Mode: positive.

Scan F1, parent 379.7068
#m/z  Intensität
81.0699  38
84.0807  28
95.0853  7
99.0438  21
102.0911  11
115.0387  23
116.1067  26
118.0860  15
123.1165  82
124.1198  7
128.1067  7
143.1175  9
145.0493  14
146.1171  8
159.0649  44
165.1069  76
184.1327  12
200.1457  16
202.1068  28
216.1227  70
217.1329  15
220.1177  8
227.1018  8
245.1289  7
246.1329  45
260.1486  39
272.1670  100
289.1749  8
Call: Small ions: 146.1171 C7H16NO2+, 145.0493 C6H9O4+, 143.1175 C7H15N2O+, 128.1067 C7H14NO+, 123.1165 C9H15+, 118.0860 C5H12NO2+, 116.1067 C6H14NO+, 115.0387 C5H7O3+, 102.0911 C5H12NO+, 99.0438 C5H7O2+, 95.0853 C7H11+, 84.0807 C5H10N+, 81.0699 C6H9+. tR 155 s.

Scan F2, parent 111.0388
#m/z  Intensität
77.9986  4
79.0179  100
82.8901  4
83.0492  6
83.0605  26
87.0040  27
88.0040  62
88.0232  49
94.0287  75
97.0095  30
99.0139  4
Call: No annotation. tR 160 s.

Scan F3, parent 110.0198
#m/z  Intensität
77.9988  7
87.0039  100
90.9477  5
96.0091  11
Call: Likely magnesium adduct ion: MgC2H4N3O+. (p = 0.92). tR 184 s.

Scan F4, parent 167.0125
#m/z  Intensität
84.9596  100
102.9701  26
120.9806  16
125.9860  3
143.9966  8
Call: Reads as inorganic or metal-containing ion. (p = 0.80). tR 158 s.

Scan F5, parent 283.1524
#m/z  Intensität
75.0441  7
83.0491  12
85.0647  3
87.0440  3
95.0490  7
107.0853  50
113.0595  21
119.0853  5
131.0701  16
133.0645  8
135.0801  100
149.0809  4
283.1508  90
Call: Candidate ion formulas, none certain: C15H23O5+ 0.71. Under C15H23O5+: main product ions: 135.0801 C9H11O+, 133.0645 C9H9O+, 131.0701 C6H11O3+, 119.0853 C9H11+, 113.0595 C6H9O2+, 107.0853 C8H11+, 95.0490 C6H7O+, 83.0491 C5H7O+, 75.0441 C3H7O2+. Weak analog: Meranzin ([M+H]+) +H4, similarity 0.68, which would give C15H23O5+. tR 176 s.

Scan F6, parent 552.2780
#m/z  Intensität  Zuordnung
86.0962  6  C5H12N+
110.0711  3  C5H8N3+
120.0805  5  C8H10N+
195.0741  4  C7H12N2NaO3+
296.1357  7
324.1295  4  C13H18N5O5+
342.1417  22  C16H21N3NaO4+
438.2080  3
439.1950  53
439.2509  4
552.2761  100  C27H39N5NaO6+ (precursor)
Call: Tentatively CC(C)CC(NC(=O)C1CCCN1C(=O)C(Cc1ccccc1)NC(=O)C1CCCN1C(=O)CN)C(=O)O or a related isomer (C27H39N5O6, [M+Na]+). Likely class: Polypeptides. (p = 0.52). tR 158 s.
Candidates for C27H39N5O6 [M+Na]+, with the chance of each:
  CCC(C)C(NC(=O)C1CCCN1C(=O)C(Cc1ccccc1)NC(=O)C1CCCN1C(=O)CN)C(=O)O (30%)
  CC(C)CC(NC(=O)C1CCCN1C(=O)C(Cc1ccccc1)NC(=O)C1CCCN1C(=O)CN)C(=O)O (19%)
  other (51%)

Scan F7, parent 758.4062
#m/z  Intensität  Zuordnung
120.0805  7  C8H10N+
143.1176  3
169.0966  3
171.1125  5  C8H15N2O2+
183.1124  5  C9H15N2O2+
199.1072  38  C9H15N2O3+
217.1333  38  C13H17N2O+
227.1022  57  C10H15N2O4+
229.1178  19  C10H17N2O4+
245.1299  14
247.1282  5  C10H19N2O5+
268.1648  8  C13H22N3O3+
326.1703  6
344.1810  100
387.2381  4
415.2333  4
471.2237  3
491.2487  4  C24H35N4O7+
588.3015  28  C29H42N5O8+
Call: C37H56N7O10+; most likely C37H55N7O10 as [M+H]+. No structure assigned. (p = 0.82). tR 155 s.
Candidates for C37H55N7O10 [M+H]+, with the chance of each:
  CC(NC(=O)C(N)C(C)C)C(=O)N1CCCC1C(=O)NC(Cc1ccccc1)C(=O)N1CCCC1C(=O)NC(CCC(=O)O)C(=O)NC(C(=O)O)C(C)C (in silico) (15%)
  other (85%)

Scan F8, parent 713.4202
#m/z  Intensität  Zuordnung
81.0698  11  C6H9+
84.0806  30  C5H10N+
99.0437  6  C5H7O2+
102.0910  9  C5H12NO+
115.0386  10  C5H7O3+
123.1164  30  C9H15+
159.0648  27  C7H11O4+
166.1586  9  C11H20N+
202.1067  8  C9H16NO4+
216.1225  100  C10H18NO4+
242.1379  6  C12H20NO4+
285.1797  8  C14H25N2O4+
298.2000  34  C16H28NO4+
499.3000  11  C25H43N2O8+
713.4200  30  C36H61N2O12+ (precursor)
Call: Tentative composition C36H61N2O12+. (p = 0.67). tR 148 s.

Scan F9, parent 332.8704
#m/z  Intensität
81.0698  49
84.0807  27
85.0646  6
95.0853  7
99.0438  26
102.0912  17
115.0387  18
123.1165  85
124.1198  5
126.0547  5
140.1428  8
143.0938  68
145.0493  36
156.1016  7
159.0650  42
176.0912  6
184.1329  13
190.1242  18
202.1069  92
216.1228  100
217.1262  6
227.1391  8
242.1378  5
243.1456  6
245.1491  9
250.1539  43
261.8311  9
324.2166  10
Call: Small ions: 123.1165 C9H15+, 115.0387 C5H7O3+, 102.0912 C5H12NO+, 99.0438 C5H7O2+, 95.0853 C7H11+, 85.0646 C5H9O+, 84.0807 C5H10N+, 81.0698 C6H9+. tR 174 s.

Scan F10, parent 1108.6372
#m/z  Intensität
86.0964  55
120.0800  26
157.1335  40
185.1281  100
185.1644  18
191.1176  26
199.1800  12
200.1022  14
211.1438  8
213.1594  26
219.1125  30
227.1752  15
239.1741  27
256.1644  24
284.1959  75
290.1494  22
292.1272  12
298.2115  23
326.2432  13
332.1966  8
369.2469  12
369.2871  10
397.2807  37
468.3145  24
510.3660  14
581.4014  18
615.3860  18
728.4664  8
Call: Small ions: 157.1335 C8H17N2O+, 120.0800 C8H10N+, 86.0964 C5H12N+. tR 194 s.

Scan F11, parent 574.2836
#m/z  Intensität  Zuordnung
81.0699  16  C6H9+
84.0807  13  C5H10N+
99.0439  25  C5H7O2+
102.0911  12  C5H12NO+
115.0388  12  C5H7O3+
123.1165  40  C9H15+
145.0493  5  C6H9O4+
159.0649  100  C7H11O4+
216.1227  90  C10H18NO4+
242.1381  5  C12H20NO4+
320.1335  5  C13H22NO8+
360.1647  81  C16H26NO8+
386.1797  5  C18H28NO8+
474.7436  7
475.2439  5
574.2828  48  C27H44NO12+ (precursor)
Call: Tentative composition C27H44NO12+. (p = 0.78). tR 174 s.

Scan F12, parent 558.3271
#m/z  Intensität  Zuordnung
86.0963  5  C5H12N+
98.0598  5  C5H8NO+
104.0526  4
110.0711  5  C5H8N3+
120.0805  12  C8H10N+
126.0547  8  C6H8NO2+
166.0859  3
171.1488  5  C9H19N2O+
195.1122  6  C10H15N2O2+
199.1435  3
263.1383  68  C14H19N2O3+
360.1911  100  C19H26N3O4+
Call: Tentatively CC(C)C(N)C(=O)NC(C(=O)N1CCCC1C(=O)N1CCCC1C(=O)NC(Cc1ccccc1)C(=O)O)C(C)C or a related isomer (C29H43N5O6, [M+H]+). Likely class: Polypeptides. (p = 0.67). tR 148 s.
Candidates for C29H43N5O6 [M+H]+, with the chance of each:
  CC(C)C(N)C(=O)NC(C(=O)N1CCCC1C(=O)N1CCCC1C(=O)NC(Cc1ccccc1)C(=O)O)C(C)C (67%)
  other (33%)

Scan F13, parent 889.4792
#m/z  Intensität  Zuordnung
120.0805  6  C8H10N+
127.0863  14  C6H11N2O+
136.0755  16  C8H10NO+
155.0812  34  C7H11N2O2+
183.1488  8  C10H19N2O+
217.1334  33  C13H17N2O+
229.1543  100  C11H21N2O3+
235.1437  16  C13H19N2O2+
245.1279  15  C14H17N2O2+
252.1336  4
263.1384  14  C14H19N2O3+
270.1451  4
286.1751  27  C13H24N3O4+
337.2227  5
360.1905  5  C19H26N3O4+
383.2282  80
399.2018  3
627.3483  16
Call: Tentatively CCC(C)C(NC(=O)C1CCCN1C(=O)CNC(=O)C1CCCN1C(=O)C(Cc1ccccc1)NC(=O)C1CCCN1C(=O)C(Cc1ccc(O)cc1)NC(=O)C(N)C(C)C)C(=O)O or a related isomer (C46H64N8O10, [M+H]+). Likely class: Carboxylic acids and derivatives. (p = 0.51). tR 174 s.
Candidates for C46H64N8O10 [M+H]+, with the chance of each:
  CCC(C)C(NC(=O)C1CCCN1C(=O)CNC(=O)C1CCCN1C(=O)C(Cc1ccccc1)NC(=O)C1CCCN1C(=O)C(Cc1ccc(O)cc1)NC(=O)C(N)C(C)C)C(=O)O (37%)
  CCC(C)C(NC(=O)C1CCCN1C(=O)CNC(=O)C1CCCN1C(=O)C(Cc1ccccc1)NC(=O)C1CCCN1C(=O)C(NC(=O)C(N)Cc1ccc(O)cc1)C(C)C)C(=O)O (in silico) (3%)
  other (60%)

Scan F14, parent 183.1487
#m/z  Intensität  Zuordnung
85.0647  8  C5H9O+ loss of C5H10N2
90.9475  8
100.0754  8  C5H10NO+ loss of C5H9N
113.9634  44
131.9740  21
141.9583  13
148.9767  3
156.1381  100  C9H18NO+ loss of HCN
159.9688  16
183.1488  15  C10H19N2O+ (precursor)
Call: C10H19N2O+; most likely C10H18N2O as [M+H]+. No structure assigned. (p = 0.89). tR 164 s.

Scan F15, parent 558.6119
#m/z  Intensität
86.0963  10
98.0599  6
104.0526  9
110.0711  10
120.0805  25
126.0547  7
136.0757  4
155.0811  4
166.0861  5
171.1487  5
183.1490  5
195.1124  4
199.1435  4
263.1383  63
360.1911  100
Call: Small ions: 171.1487 C9H19N2O+, 126.0547 C6H8NO2+, 120.0805 C8H10N+, 110.0711 C5H8N3+, 98.0599 C5H8NO+, 86.0963 C5H12N+. tR 150 s.

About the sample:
Organism or sample type: Homo sapiens
Instrument: Q Exactive
Material: tooth powder
Clinical group: no disease reported
Method: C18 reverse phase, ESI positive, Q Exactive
Extract: methanol-water (1:1)
Title: phase2 1000 teeth
